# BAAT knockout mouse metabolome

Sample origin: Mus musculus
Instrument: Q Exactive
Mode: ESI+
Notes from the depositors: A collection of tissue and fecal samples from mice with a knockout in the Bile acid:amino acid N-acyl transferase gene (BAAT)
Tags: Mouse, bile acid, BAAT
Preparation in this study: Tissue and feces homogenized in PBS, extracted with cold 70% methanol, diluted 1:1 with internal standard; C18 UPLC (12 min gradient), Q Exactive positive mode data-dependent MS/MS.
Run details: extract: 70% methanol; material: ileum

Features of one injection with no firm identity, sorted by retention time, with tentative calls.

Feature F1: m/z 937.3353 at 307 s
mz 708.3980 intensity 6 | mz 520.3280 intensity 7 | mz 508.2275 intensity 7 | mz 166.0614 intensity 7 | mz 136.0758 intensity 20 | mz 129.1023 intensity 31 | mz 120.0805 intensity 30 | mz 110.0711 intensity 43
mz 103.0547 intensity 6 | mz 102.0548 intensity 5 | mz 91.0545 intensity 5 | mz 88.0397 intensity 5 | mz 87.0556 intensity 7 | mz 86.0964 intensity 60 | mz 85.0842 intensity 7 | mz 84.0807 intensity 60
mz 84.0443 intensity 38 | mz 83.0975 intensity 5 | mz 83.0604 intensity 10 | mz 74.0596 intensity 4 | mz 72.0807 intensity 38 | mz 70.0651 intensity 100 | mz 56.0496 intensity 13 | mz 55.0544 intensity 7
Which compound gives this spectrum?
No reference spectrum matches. No confident formula. Small ions: 136.0758 C8H10NO+, 129.1023 C6H13N2O+, 120.0805 C8H10N+, 110.0711 C5H8N3+, 103.0547 C8H7+, 102.0548 C4H8NO2+, 88.0397 C3H6NO2+, 87.0556 C3H7N2O+, 86.0964 C5H12N+, 84.0807 C5H10N+, 84.0443 C4H6NO+, 83.0604 C4H7N2+, 72.0807 C4H10N+, 70.0651 C4H8N+, 56.0496 C3H6N+, 55.0544 C4H7+. Possible markers: 136.0758 (tyrosine immonium), 120.0805 (phenylalanine immonium), 110.0711 (histidine immonium).

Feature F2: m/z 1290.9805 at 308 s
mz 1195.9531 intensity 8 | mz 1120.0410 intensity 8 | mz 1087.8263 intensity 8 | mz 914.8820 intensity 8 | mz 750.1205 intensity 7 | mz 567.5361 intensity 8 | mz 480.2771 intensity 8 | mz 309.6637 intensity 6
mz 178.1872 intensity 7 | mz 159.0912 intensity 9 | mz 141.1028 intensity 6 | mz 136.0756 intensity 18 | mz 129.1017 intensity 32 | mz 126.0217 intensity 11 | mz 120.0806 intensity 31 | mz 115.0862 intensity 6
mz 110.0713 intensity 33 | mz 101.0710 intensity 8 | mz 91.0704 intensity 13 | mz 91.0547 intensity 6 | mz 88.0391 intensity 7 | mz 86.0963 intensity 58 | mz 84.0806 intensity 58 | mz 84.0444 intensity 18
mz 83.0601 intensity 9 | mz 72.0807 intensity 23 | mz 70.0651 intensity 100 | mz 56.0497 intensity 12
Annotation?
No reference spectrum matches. No confident formula. Small ions: 159.0912 C10H11N2+, 136.0756 C8H10NO+, 129.1017 C6H13N2O+, 120.0806 C8H10N+, 115.0862 C5H11N2O+, 110.0713 C5H8N3+, 101.0710 C4H9N2O+, 91.0547 C7H7+, 88.0391 C3H6NO2+, 86.0963 C5H12N+, 84.0806 C5H10N+, 84.0444 C4H6NO+, 83.0601 C4H7N2+, 72.0807 C4H10N+, 70.0651 C4H8N+, 56.0497 C3H6N+. Possible markers: 136.0756 (tyrosine immonium), 120.0806 (phenylalanine immonium), 110.0713 (histidine immonium).

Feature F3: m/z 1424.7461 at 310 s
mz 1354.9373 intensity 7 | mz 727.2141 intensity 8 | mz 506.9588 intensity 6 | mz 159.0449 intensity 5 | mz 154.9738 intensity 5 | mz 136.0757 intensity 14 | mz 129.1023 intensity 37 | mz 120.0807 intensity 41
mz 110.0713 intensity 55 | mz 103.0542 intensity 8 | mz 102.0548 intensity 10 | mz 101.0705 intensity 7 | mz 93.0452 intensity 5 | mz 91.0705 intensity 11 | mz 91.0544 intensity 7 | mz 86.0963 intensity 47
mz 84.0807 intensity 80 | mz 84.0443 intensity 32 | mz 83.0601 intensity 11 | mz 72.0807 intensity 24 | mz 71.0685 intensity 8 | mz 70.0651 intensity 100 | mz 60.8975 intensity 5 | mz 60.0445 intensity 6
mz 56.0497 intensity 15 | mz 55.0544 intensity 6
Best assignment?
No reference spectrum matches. No confident formula. Small ions: 136.0757 C8H10NO+, 129.1023 C6H13N2O+, 120.0807 C8H10N+, 110.0713 C5H8N3+, 103.0542 C8H7+, 102.0548 C4H8NO2+, 101.0705 C4H9N2O+, 93.0452 C5H5N2+, 91.0544 C7H7+, 86.0963 C5H12N+, 84.0807 C5H10N+, 84.0443 C4H6NO+, 83.0601 C4H7N2+, 72.0807 C4H10N+, 70.0651 C4H8N+, 60.0445 C2H6NO+, 56.0497 C3H6N+, 55.0544 C4H7+. Possible markers: 120.0807 (phenylalanine immonium), 110.0713 (histidine immonium), 86.0963 (leucine or isoleucine immonium).
